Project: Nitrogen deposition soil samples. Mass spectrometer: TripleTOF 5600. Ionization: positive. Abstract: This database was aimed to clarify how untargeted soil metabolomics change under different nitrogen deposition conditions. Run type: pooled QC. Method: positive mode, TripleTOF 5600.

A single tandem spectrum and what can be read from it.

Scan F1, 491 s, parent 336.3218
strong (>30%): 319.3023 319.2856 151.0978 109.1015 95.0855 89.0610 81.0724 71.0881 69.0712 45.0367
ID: Best ion formula, uncertain: C22H42NO+. This scan alone may not settle the call.
